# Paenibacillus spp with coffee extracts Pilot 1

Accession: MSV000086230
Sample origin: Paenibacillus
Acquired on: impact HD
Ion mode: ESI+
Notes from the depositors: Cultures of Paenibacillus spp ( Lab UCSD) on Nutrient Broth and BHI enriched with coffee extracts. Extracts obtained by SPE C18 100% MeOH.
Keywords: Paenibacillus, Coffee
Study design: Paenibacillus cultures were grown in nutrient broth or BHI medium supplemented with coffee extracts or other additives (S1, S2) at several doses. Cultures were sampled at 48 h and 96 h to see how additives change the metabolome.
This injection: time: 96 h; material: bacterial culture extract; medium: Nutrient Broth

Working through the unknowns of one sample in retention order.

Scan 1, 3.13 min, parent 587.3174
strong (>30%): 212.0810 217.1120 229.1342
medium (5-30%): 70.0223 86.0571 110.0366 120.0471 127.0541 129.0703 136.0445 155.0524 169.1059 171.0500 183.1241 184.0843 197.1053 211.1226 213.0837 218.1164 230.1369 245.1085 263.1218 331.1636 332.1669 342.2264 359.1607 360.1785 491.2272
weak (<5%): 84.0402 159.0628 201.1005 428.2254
Small ions: 127.0541 C10H7+. No confident formula. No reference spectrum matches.

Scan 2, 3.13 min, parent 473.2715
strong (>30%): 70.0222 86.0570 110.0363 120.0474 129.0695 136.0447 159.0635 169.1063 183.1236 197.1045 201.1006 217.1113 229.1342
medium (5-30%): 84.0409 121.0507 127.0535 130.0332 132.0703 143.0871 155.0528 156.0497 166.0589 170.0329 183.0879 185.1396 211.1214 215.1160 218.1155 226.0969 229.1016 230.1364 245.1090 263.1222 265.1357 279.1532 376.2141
Small ions: 127.0535 C10H7+. No confident formula. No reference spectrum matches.

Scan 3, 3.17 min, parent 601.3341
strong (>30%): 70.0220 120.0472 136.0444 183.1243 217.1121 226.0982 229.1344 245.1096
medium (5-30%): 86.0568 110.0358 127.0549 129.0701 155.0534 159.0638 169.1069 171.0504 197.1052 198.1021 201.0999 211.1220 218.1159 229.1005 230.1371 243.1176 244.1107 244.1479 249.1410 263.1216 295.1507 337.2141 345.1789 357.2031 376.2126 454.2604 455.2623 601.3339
Small ions: 127.0549 C10H7+. No confident formula. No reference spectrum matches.

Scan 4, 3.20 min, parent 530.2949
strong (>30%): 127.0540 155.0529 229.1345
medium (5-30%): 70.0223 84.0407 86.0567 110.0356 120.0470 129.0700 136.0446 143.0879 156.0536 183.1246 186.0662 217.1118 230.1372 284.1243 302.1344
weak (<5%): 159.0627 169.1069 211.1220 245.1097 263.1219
Small ions: 127.0540 C10H7+. No confident formula. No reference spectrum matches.

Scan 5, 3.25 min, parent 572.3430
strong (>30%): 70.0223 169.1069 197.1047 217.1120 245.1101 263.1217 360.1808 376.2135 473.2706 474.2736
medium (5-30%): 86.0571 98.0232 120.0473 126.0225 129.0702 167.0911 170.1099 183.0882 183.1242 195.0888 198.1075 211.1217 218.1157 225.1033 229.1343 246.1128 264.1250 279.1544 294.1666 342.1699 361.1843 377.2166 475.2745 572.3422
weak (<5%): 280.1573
Small ions: 98.0232 C4H4NO2+. No confident formula. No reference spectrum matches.

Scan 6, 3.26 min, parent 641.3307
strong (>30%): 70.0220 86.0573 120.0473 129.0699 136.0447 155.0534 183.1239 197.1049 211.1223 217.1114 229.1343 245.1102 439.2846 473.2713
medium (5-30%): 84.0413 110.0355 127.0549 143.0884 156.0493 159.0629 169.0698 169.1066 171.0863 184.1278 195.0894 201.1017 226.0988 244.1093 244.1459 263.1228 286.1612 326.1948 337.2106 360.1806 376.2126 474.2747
Small ions: 127.0549 C10H7+. No confident formula. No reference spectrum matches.

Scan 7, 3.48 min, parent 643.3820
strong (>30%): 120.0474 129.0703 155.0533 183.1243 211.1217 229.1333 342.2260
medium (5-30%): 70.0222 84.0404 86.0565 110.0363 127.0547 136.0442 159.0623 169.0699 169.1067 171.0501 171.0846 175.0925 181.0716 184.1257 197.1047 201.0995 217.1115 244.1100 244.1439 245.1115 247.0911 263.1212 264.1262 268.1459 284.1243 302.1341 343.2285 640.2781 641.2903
Small ions: 127.0547 C10H7+. No confident formula. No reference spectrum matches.

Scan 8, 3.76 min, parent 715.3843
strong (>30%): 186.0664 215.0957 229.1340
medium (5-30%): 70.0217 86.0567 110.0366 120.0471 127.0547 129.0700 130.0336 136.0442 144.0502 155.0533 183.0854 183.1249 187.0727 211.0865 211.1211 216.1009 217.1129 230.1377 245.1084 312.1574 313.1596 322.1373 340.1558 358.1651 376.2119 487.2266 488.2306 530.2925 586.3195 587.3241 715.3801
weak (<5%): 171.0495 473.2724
Small ions: 127.0547 C10H7+. No confident formula. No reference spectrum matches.

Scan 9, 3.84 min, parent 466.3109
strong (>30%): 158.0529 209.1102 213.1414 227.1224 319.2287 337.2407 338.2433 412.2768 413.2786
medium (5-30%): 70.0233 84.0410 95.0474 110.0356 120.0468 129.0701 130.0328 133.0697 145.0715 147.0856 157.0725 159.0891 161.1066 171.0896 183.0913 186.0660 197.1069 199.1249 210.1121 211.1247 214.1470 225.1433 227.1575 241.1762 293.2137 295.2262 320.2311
Mass differences fit 3 H2O to 412.2768. Small ions: 161.1066 C10H13N2+. No confident formula. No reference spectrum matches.

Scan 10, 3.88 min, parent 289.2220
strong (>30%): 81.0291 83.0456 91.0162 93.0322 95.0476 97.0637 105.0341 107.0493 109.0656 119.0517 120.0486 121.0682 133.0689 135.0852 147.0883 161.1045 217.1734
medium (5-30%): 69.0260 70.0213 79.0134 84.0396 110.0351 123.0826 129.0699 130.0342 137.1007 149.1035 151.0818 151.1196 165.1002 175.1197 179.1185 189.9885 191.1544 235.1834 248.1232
No confident formula. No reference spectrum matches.

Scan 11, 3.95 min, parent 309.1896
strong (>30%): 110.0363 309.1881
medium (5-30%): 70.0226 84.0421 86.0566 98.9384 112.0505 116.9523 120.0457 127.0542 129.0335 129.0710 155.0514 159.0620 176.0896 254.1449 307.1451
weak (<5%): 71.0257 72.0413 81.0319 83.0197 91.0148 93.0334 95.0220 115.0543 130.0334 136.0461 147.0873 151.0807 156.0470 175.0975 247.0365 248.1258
Small ions: 112.0505 C4H6N3O+, 93.0334 C6H5O+. No confident formula. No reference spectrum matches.

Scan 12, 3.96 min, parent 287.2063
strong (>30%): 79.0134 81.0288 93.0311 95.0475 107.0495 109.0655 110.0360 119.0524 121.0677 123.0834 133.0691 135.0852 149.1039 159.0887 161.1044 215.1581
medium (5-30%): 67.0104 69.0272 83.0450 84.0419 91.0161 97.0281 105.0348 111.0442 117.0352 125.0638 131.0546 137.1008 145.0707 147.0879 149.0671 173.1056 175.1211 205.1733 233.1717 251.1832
No confident formula. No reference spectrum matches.

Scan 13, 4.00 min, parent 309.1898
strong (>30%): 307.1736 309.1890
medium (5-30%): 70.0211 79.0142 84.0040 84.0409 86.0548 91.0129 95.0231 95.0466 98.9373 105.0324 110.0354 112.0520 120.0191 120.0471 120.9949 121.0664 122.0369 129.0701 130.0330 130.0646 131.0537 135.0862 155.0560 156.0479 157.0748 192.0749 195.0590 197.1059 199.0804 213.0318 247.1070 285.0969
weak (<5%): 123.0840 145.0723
Small ions: 130.0646 C9H8N+. No confident formula. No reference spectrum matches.

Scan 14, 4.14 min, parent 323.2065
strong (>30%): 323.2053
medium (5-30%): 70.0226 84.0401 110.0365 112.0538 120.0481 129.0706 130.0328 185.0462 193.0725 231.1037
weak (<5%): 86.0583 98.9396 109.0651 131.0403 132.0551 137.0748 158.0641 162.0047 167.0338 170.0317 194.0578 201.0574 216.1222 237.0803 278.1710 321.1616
Small ions: 132.0551 C7H6N3+, 109.0651 C7H9O+. No confident formula. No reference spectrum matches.

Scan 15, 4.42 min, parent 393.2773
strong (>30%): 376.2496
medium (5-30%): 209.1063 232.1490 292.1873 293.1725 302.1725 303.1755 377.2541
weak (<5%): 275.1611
Mass differences fit NH3 to 376.2496. Ranked ion formulas (unconfirmed): C22H37N2O4+ 0.74. Top candidate: [M+H]+ of C22H36N2O4. Under C22H37N2O4+: fragment formulas: 376.2496 C22H34NO4+, 209.1063 C14H13N2+. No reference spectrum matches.

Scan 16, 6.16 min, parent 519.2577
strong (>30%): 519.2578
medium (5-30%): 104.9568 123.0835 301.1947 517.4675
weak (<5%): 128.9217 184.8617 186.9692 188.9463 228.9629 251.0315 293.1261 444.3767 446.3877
Tentative composition C27H34F3N4O3+. A better scan would help confirm this.
